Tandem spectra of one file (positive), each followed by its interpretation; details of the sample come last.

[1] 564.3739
mz 89.0582; h 416 / mz 121.0643; h 660; label C8H9O+ / mz 133.0845; h 960; label C6H13O3+ /
mz 147.0806; h 163; label C10H11O+ / mz 149.0952; h 190; label C10H13O+ / mz 165.0899; h 406; label C10H13O2+ /
mz 177.1261; h 859; label C12H17O+ / mz 178.1301; h 185 / mz 203.1427; h 144; label C14H19O+ /
mz 221.1513; h 999 / mz 222.1545; h 181 / mz 265.1802; h 303; label C16H25O3+ /
mz 437.2626; h 259 / mz 547.3443; h 246; label C28H51O10+ (NH3 lost)
Interpretation: Composition C28H54NO10+; not identified further. This scan alone may not settle the call. RT 333 s.

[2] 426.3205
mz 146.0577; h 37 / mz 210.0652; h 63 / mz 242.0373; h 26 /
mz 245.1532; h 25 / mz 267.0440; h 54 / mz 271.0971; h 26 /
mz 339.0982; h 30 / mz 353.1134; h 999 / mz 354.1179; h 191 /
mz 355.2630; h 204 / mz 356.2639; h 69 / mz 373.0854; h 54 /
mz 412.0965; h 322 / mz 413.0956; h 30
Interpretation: Ion formula probably C24H44NO5+. Much of the strong signal is not assigned to this ion. RT 312 s.

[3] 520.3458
mz 89.0589; h 448; label C4H9O2+ / mz 121.0636; h 487; label C8H9O+ / mz 133.0854; h 746; label C6H13O3+ /
mz 147.0797; h 354; label C10H11O+ / mz 149.0959; h 132; label C10H13O+ / mz 165.0900; h 331; label C10H13O2+ /
mz 177.1253; h 999 / mz 178.1281; h 107 / mz 221.1523; h 792; label C14H21O2+ /
mz 265.1788; h 173; label C16H25O3+ / mz 413.2352; h 587 / mz 431.2448; h 591 /
mz 450.2730; h 114 / mz 503.3189; h 183; label C26H47O9+ (NH3 lost)
Interpretation: Ion C26H50NO9+, likely [M+NH4]+ of C26H46O9; structure open. RT 331 s.
Candidates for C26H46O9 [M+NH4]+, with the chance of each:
  CC(C)(C)c1ccc(OCCOCCOCCOCCOCCOCCOCCOCCO)cc1 (in silico): 0.13
  other: 0.87

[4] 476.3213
mz 89.0590; h 289; label C4H9O2+ / mz 121.0628; h 555 / mz 133.0853; h 669; label C6H13O3+ /
mz 147.0805; h 326; label C10H11O+ / mz 159.1163; h 141; label C12H15+ / mz 165.0897; h 354; label C10H13O2+ /
mz 166.0925; h 84 / mz 177.1250; h 999 / mz 178.1270; h 101 /
mz 221.1518; h 606; label C14H21O2+ / mz 222.1553; h 178 / mz 265.1808; h 99 /
mz 371.1251; h 116 / mz 459.2932; h 134; label C24H43O8+ (NH3 lost)
Interpretation: Ion C24H46NO8+, likely [M+NH4]+ of C24H42O8; structure open. Likely class: Benzene and substituted derivatives. RT 330 s.
Candidates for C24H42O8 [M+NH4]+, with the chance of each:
  CC(C)(C)c1ccc(OCCOCCOCCOCCOCCOCCOCCO)cc1 (in silico): 0.20
  other: 0.80

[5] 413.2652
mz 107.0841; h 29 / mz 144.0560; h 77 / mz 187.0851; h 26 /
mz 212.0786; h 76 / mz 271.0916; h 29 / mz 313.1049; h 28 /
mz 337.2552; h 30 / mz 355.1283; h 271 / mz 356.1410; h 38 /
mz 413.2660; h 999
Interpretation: Composition C24H38NaO4+; not identified further. This scan alone may not settle the call. RT 326 s.

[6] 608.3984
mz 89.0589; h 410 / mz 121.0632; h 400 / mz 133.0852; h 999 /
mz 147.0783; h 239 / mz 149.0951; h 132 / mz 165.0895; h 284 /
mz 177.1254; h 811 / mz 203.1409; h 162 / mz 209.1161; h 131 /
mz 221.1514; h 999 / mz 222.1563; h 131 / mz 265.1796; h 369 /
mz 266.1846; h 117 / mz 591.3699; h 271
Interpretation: Composition C30H58NO11+; not identified further. This scan alone may not settle the call. RT 335 s.

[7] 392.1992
mz 105.0676; h 119 / mz 107.0851; h 128; label C8H11+ / mz 108.0439; h 178; label C6H6NO+ /
mz 119.0870; h 160 / mz 133.0999; h 176; label C10H13+ / mz 147.1159; h 238; label C11H15+ /
mz 156.0099; h 999; label C6H6NO2S+ / mz 157.0125; h 119 / mz 159.1151; h 193 /
mz 161.1320; h 141; label C12H17+ / mz 213.1657; h 248; label C13H25S+ / mz 241.1938; h 117; label C18H25+ /
mz 355.2623; h 801 / mz 356.2641; h 222
Interpretation: [M+H]+ of C20H29N3O3S; best candidate, uncertain: CC(C)CN(CC(O)C(N)Cc1ccccc1)S(=O)(=O)c1ccc(N)cc1. Likely class: Benzene and substituted derivatives. RT 310 s.
Candidates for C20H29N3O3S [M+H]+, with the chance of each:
  CC(C)CN(CC(O)C(N)Cc1ccccc1)S(=O)(=O)c1ccc(N)cc1: 0.65
  other: 0.35

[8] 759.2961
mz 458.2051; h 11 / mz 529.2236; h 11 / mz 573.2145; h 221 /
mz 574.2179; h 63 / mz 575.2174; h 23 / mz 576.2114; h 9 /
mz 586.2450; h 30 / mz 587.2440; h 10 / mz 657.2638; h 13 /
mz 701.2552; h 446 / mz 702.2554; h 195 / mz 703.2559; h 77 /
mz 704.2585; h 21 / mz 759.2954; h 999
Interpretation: Ion formula probably C37H48N6NaO6S2+. RT 318 s.

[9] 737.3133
mz 98.0052; h 78; label C4H4NS+ / mz 155.0263; h 321; label C6H7N2OS+ / mz 169.0784; h 121; label C8H13N2S+ /
mz 187.0888; h 391; label C8H15N2OS+ / mz 195.0576; h 73; label C9H11N2OS+ / mz 213.0682; h 371 /
mz 250.1582; h 76 / mz 266.1320; h 131; label C13H20N3OS+ / mz 284.1419; h 999 /
mz 285.1438; h 161 / mz 312.1364; h 432 / mz 313.1393; h 70 /
mz 426.1827; h 203 / mz 427.1872; h 72
Interpretation: [M+H]+ of C37H48N6O6S2; best candidate, uncertain: Hydroxy Ritonavir, CC(C)C(NC(=O)N(C)Cc1csc(C(C)(C)O)n1)C(=O)NC(Cc1ccccc1)CC(O)C(Cc1ccccc1)NC(=O)OCc1cncs1. Likely class: Carboxylic acids and derivatives. RT 318 s.
Candidates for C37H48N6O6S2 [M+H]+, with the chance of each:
  Hydroxy Ritonavir, CC(C)C(NC(=O)N(C)Cc1csc(C(C)(C)O)n1)C(=O)NC(Cc1ccccc1)CC(O)C(Cc1ccccc1)NC(=O)OCc1cncs1: 0.67
  other: 0.33

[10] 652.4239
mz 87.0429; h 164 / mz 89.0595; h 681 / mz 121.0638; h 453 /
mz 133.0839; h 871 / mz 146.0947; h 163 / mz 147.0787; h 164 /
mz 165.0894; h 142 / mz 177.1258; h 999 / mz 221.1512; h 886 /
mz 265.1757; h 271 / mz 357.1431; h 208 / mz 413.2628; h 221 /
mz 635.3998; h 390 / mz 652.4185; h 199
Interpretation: Ion formula probably C32H62NO12+. This scan alone may not settle the call. RT 337 s.

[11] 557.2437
mz 266.0963; h 257 / mz 292.1129; h 149; label C19H15FNO+ / mz 308.1432; h 288 /
mz 309.1486; h 66 / mz 334.1600; h 79; label C22H21FNO+ / mz 378.1497; h 110; label C23H21FNO3+ /
mz 396.1598; h 305 / mz 397.1645; h 90 / mz 422.2104; h 85 /
mz 438.2060; h 999 / mz 439.2092; h 270 / mz 464.1835; h 545 /
mz 465.1881; h 209 / mz 557.2458; h 77; label C33H34FN2O5+ precursor
Interpretation: [M+H]+ of C33H33FN2O5; a weak lead is CC(C)c1c(C(=O)Nc2ccccc2)c(-c2ccc(F)cc2)c(-c2ccccc2)n1CCC(O)CC(=O)CC(=O)O or something close to it. Likely class: Pyrroles. RT 321 s.

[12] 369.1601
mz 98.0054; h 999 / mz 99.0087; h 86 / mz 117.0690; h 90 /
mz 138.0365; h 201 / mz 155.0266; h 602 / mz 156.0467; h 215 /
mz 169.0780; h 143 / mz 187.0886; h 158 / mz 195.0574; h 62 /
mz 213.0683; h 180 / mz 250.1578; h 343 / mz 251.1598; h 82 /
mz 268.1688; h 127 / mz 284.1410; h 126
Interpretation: Small ions: 117.0690 C9H9+. RT 316 s.

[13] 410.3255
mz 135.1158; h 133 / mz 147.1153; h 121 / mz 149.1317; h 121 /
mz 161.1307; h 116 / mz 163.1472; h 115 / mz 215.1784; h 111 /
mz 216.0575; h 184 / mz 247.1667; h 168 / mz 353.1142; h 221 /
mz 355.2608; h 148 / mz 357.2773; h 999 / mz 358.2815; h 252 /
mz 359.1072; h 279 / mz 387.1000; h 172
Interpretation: Composition C24H44NO4+; not identified further. RT 356 s.

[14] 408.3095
mz 145.1001; h 337; label C11H13+ / mz 147.1154; h 102; label C11H15+ / mz 149.1319; h 118; label C11H17+ /
mz 159.1153; h 91; label C12H15+ / mz 199.1476; h 146; label C15H19+ / mz 213.1628; h 89; label C16H21+ /
mz 215.1775; h 176; label C16H23+ / mz 309.2568; h 999; label C23H33+ (CH9NO4 lost) / mz 310.2604; h 241 /
mz 319.2402; h 96; label C24H31+ (H11NO4 lost) / mz 337.2512; h 304; label C24H33O+ (H9NO3 lost) / mz 355.2616; h 684; label C24H35O2+ (2 H2O + NH3 lost) /
mz 356.2663; h 211 / mz 373.2715; h 231; label C24H37O3+ (H2O + NH3 lost)
Interpretation: [M+NH4]+ of C24H38O4; best candidate, uncertain: 12-Ketolithocholic acid, CC(CCC(=O)O)C1CCC2C3CCC4CC(O)CCC4(C)C3CC(=O)C12C. Likely class: Steroids and steroid derivatives. RT 336 s.
Candidates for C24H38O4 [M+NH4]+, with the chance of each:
  12-Ketolithocholic acid, CC(CCC(=O)O)C1CCC2C3CCC4CC(O)CCC4(C)C3CC(=O)C12C: 0.57
  7beta-Hydroxy-12-oxo-5beta-cholan-24-oic Acid, CC(CCC(=O)O)C1CCC2C3C(O)CC4CCCCC4(C)C3CC(=O)C12C: 0.07
  3a,7k-chenodeoxy-cholic-acid, CC(CCC(=O)O)C1CCC2C3C(=O)CC4CC(O)CCC4(C)C3CCC12C: 0.06
  other: 0.30

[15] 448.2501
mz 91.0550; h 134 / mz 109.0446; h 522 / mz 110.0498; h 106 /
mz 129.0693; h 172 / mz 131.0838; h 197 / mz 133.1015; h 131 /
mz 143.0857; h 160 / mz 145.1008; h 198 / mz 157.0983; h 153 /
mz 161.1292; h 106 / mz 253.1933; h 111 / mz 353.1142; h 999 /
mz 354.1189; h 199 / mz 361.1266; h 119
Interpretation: Small ions: 145.1008 C11H13+, 143.0857 C11H11+, 133.1015 C10H13+, 129.0693 C10H9+. RT 332 s.

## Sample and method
Sample origin: Homo sapiens
MS platform: maXis
Preparation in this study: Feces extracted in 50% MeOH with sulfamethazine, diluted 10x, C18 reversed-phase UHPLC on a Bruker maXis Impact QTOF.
Treatment: with buffer
Extract: 50% methanol
Method: C18 RP-UHPLC, Bruker maXis Impact
Material: feces
Clinical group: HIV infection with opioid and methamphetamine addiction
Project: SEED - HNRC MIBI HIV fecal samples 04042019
Keywords: CMI, SEED, HIV, fecal, Human
